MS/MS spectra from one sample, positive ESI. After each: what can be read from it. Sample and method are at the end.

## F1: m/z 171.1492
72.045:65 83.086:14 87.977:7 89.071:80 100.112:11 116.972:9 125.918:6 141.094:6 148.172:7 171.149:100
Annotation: Ion C9H19N2O+, likely [M+H]+ of C9H18N2O; structure open. RT = 11.4 min.
Fragment ions: 171.149: precursor; 100.112: C6H14N+ (loss of C3H5NO); 89.071: C3H9N2O+ (loss of C6H10); 83.086: C6H11+ (loss of C3H8N2O); 72.045: C3H6NO+ (loss of C6H13N)
Candidates for C9H18N2O [M+H]+, with the chance of each: 3-Cyclohexyl-1,1-dimethylurea, CN(C)C(=O)NC1CCCCC1 (0.19); something else (0.81)

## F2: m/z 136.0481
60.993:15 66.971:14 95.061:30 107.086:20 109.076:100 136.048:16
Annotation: Composition C4H7N3NaO+; not identified further. Another ion of the same compound would help confirm this. RT = 11.4 min

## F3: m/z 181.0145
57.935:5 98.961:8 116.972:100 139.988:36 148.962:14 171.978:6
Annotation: Reads as inorganic or metal-containing ion. RT = 11.5 min

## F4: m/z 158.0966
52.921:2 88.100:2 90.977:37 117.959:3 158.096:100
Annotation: Reads as inorganic or metal-containing ion. A better scan would help confirm this. RT = 11.5 min

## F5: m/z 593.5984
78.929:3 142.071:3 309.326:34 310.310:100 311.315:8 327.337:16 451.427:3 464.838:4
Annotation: [M+H]+ of C38H76N2O2; probably CCCCCCCCCCCCCCCCCC(=O)NCCNC(=O)CCCCCCCCCCCCCCCCC or a near isomer. Class: Fatty Acyls. RT = 11.5 min.
Fragment ions: 327.337: C20H43N2O+; 310.310: C20H40NO+; 309.326: C20H41N2+
Candidates for C38H76N2O2 [M+H]+, with the chance of each: CCCCCCCCCCCCCCCCCC(=O)NCCNC(=O)CCCCCCCCCCCCCCCCC (0.75); something else (0.25)

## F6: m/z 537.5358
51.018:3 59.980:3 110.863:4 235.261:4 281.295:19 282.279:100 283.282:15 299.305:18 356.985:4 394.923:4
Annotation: [M+H]+ of C34H68N2O2; a weak lead is N-[2-(hexadecanoylamino)ethyl]hexadecanamide, CCCCCCCCCCCCCCCC(=O)NCCNC(=O)CCCCCCCCCCCCCCC or something close to it. Class: Fatty Acyls. RT = 11.5 min.
Fragment ions: 299.305: C18H39N2O+; 282.279: C18H36NO+; 281.295: C18H37N2+
Candidates for C34H68N2O2 [M+H]+, with the chance of each: N-[2-(hexadecanoylamino)ethyl]hexadecanamide, CCCCCCCCCCCCCCCC(=O)NCCNC(=O)CCCCCCCCCCCCCCC (0.67); something else (0.33)

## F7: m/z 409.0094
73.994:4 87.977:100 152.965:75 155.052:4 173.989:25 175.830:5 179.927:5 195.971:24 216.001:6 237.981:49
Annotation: Reads as inorganic or metal-containing ion. RT = 11.5 min

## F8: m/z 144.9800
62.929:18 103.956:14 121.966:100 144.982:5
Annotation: Reads as inorganic or metal-containing ion. A better scan would help confirm this. RT = 11.6 min

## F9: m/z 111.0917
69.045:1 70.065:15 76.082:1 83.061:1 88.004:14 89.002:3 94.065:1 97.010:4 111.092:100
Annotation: Composition C6H11N2+; not identified further. RT = 11.7 min

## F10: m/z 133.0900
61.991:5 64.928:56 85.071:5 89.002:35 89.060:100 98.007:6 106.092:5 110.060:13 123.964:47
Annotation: Not annotated. RT = 11.7 min

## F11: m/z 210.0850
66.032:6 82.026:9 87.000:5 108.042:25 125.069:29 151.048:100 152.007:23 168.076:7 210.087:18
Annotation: Best ion formula, uncertain: C7H13N3NaO3+. RT = 11.7 min.
Fragment ions: 210.087: precursor; 168.076: C7H10N3O2+ (loss of H3NaO); 152.007: C3H3N3NaO3+ (loss of C4H10); 151.048: C5H8N2NaO2+ (loss of C2H5NO); 125.069: C4H10N2NaO+ (loss of C3H3NO2); 108.042: C4H7NNaO+; 82.026: C2H5NNaO+; 66.032: C2H5NNa+
Candidates for C7H13N3O3 [M+Na]+, with the chance of each: CC(=O)NC(=O)NC(C)NC(C)=O (in silico) (0.17); something else (0.83)

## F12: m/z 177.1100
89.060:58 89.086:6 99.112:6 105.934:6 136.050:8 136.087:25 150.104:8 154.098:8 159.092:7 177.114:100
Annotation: The ion at 89.060 would be the monomer if this is a proton-bound dimer. RT = 11.7 min

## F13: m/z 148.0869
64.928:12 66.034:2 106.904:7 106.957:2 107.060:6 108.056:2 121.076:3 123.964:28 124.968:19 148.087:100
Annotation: Best ion formula, uncertain: C8H10N3+. RT = 11.7 min

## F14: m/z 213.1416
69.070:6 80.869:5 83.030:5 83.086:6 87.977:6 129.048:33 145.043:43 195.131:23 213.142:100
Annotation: Neutral losses: H2O to 195.131. By mass alone: 83.086 C6H11+, 69.070 C5H9+. RT = 11.7 min

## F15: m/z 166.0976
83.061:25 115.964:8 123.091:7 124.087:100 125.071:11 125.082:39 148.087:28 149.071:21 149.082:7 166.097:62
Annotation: Ion C8H12N3O+, likely [M+H]+ of C8H11N3O; structure open. RT = 11.7 min.
Fragment ions: 166.097: precursor; 149.071: C8H9N2O+ (loss of NH3); 148.087: C8H10N3+ (loss of H2O); 125.071: C6H9N2O+ (loss of C2H3N); 124.087: C6H10N3+ (loss of C2H2O); 123.091: C7H11N2+ (loss of HNCO); 83.061: C4H7N2+ (loss of C4H5NO)
Candidates for C8H11N3O [M+H]+, with the chance of each: N-(2,5-dimethylpyrimidin-4-yl)acetamide, CC(=O)Nc1nc(C)ncc1C (in silico) (0.09); CC(=O)Nc1cnc(C)nc1C (in silico) (0.04); CC(=O)Nc1nc(C)cnc1C (in silico) (0.04); something else (0.83)

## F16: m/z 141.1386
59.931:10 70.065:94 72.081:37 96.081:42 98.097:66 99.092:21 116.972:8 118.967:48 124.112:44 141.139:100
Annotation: Ion C8H17N2+, likely [M+H]+ of C8H16N2; structure open. RT = 11.7 min.
Fragment ions: 141.139: precursor; 124.112: C8H14N+ (loss of NH3); 99.092: C5H11N2+ (loss of C3H6); 98.097: C6H12N+ (loss of C2H5N); 96.081: C6H10N+ (loss of C2H7N); 72.081: C4H10N+ (loss of C4H7N); 70.065: C4H8N+ (loss of C4H9N)

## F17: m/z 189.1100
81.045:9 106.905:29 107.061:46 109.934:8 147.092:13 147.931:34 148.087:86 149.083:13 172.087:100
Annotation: By mass alone: 107.061 C6H7N2+, 81.045 C4H5N2+. RT = 11.7 min

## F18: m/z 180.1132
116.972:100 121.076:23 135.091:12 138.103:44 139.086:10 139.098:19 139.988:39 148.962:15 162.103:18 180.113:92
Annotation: Best ion formula, uncertain: C9H14N3O+. RT = 11.7 min

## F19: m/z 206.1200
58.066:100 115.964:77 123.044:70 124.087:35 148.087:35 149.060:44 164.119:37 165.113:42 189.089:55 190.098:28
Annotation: By mass alone: 58.066 C3H8N+. RT = 11.7 min

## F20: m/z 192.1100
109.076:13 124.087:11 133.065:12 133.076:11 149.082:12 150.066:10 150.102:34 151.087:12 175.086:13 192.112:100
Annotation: By mass alone: 150.102 C8H12N3+, 149.082 C7H9N4+, 124.087 C6H10N3+, 109.076 C6H9N2+. RT = 11.8 min

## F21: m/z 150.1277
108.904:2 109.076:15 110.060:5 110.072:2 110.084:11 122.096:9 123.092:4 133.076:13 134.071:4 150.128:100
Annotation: Composition C10H16N+; not identified further. RT = 11.8 min

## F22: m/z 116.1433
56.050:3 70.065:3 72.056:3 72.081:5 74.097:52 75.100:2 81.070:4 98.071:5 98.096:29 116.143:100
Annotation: Ion C7H18N+, likely [M+H]+ of C7H17N; structure open. Class: Organonitrogen compounds. A better scan would help confirm this. RT = 11.8 min.
Fragment ions: 116.143: precursor; 74.097: C4H12N+ (loss of C3H6); 72.081: C4H10N+ (loss of C3H8)

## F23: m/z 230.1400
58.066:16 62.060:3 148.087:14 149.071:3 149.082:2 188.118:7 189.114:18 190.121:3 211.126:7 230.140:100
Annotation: Best ion formula, uncertain: C12H16N5+. RT = 11.8 min.
Fragment ions: 230.140: precursor; 190.121: C10H14N4+•; 189.114: C10H13N4+ (loss of C2H3N); 188.118: C11H14N3+ (loss of CH2N2); 149.082: C7H9N4+ (loss of C5H7N); 148.087: C8H10N3+ (loss of C4H6N2); 58.066: C3H8N+

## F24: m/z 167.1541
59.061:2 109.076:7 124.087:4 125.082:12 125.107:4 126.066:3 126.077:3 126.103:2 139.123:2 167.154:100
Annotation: Composition C10H19N2+; not identified further. Another ion of the same compound would help confirm this. RT = 11.8 min

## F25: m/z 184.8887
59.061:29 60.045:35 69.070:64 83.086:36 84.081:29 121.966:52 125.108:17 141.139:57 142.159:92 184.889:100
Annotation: Unassigned. RT = 11.8 min

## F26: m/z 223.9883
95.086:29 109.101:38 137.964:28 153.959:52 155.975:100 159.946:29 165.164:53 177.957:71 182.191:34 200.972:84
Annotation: Reads as inorganic or metal-containing ion. RT = 11.8 min

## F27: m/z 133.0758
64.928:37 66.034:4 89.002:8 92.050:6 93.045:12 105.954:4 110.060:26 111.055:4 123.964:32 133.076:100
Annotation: Best ion formula, uncertain: C8H9N2+. The call may need more than this one scan. RT = 11.8 min

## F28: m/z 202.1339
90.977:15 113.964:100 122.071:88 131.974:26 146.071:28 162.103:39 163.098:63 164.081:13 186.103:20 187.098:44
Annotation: Best ion formula, uncertain: C12H16N3+. A better scan would help confirm this. Much of the strong signal is not assigned to this ion. RT = 11.8 min

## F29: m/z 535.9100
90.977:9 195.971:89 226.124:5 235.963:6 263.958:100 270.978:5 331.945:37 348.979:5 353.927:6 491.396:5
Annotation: Reads as inorganic or metal-containing ion. RT = 11.8 min

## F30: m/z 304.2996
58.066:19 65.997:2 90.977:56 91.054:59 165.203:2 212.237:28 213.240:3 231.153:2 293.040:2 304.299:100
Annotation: Benzododecinium, CCCCCCCCCCCC[N+](C)(C)Cc1ccccc1 or a close isomer (C21H38N, [M]+). Class: Benzene and substituted derivatives. A better scan would help confirm this. RT = 11.8 min.
Fragment ions: 304.299: precursor; 212.237: C14H30N+ (loss of C7H8); 91.054: C7H7+; 58.066: C3H8N+
Candidates for C21H38N [M]+, with the chance of each: Benzododecinium, CCCCCCCCCCCC[N+](C)(C)Cc1ccccc1 (0.90); something else (0.10)

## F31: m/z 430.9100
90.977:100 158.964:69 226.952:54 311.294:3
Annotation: Reads as inorganic or metal-containing ion. RT = 11.8 min

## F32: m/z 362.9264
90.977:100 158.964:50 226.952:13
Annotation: Reads as salt cluster ion (C5H5O10Na6+). RT = 11.8 min

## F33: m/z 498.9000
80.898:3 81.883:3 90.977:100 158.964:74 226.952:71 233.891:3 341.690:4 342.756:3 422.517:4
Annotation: Reads as salt cluster ion (C7H3O10F6Na6+). RT = 11.8 min

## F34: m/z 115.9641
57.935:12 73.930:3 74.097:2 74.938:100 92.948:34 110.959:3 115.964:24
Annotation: Reads as inorganic or metal-containing ion. RT = 11.8 min

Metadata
Organism or sample type: Mus musculus
Instrument: Q Exactive
Preparation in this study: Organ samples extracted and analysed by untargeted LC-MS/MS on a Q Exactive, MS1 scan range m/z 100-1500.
Material: lung
Sex: female
Project: ABX 3D Mouse Plates 22-28
